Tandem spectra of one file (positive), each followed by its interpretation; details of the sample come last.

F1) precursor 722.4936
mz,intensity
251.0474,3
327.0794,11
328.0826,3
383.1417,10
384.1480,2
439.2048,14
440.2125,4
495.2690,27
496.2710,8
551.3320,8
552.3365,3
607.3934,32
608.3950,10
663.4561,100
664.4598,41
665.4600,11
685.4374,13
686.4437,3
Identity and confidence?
Fragments: 663.4561 C42H64O4P+, 439.2048 C26H32O4P+. Tentative composition C44H69NO5P+. Estimated probability 0.58. RT 9.9 min.

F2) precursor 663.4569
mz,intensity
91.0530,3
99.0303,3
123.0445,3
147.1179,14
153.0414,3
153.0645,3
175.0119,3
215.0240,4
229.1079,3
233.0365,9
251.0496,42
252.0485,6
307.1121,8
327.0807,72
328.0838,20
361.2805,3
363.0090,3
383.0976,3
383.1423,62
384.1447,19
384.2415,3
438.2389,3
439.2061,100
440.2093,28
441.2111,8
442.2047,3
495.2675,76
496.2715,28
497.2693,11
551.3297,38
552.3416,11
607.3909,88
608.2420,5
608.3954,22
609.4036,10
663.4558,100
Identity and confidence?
Mass differences fit C4H8 to 607.3909. Likely Tris(2,4-di-tert-butylphenyl)phosphate, CC(C)(C)c1ccc(OP(=O)(Oc2ccc(C(C)(C)C)cc2C(C)(C)C)Oc2ccc(C(C)(C)C)cc2C(C)(C)C)c(C(C)(C)C)c1 (C42H63O4P, [M+H]+). Estimated probability 0.81. RT 9.9 min.
Structure candidates for C42H63O4P [M+H]+, most likely first: Tris(2,4-di-tert-butylphenyl)phosphate, CC(C)(C)c1ccc(OP(=O)(Oc2ccc(C(C)(C)C)cc2C(C)(C)C)Oc2ccc(C(C)(C)C)cc2C(C)(C)C)c(C(C)(C)C)c1 (0.81) | not listed (0.19)

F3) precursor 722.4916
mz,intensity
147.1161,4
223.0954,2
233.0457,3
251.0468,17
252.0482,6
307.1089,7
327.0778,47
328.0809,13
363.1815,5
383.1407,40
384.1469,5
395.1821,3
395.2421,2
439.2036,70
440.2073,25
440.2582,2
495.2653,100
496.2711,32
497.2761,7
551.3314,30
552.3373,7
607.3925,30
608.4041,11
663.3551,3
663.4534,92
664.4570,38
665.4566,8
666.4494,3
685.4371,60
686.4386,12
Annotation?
Tentative composition C44H69NO5P+. Estimated probability 0.58. RT 9.9 min.

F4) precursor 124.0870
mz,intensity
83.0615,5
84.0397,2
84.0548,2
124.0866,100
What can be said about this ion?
Tentative composition C6H10N3+. This scan alone may not settle the call. RT 9.9 min.

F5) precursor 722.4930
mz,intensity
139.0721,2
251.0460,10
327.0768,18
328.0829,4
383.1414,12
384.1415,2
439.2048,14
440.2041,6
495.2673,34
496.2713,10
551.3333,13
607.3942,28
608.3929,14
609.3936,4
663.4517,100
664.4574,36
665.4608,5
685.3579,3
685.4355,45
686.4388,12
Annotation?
Fragment formulas: 663.4517 C42H64O4P+, 495.2673 C30H40O4P+, 327.0768 C18H16O4P+. Tentative composition C44H69NO5P+. Estimated probability 0.58. RT 9.9 min.

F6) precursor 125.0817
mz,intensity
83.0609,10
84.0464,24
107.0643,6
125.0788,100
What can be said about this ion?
C5H9N4+; most likely C5H8N4 as [M+H]+. No structure assigned. RT 10.0 min.
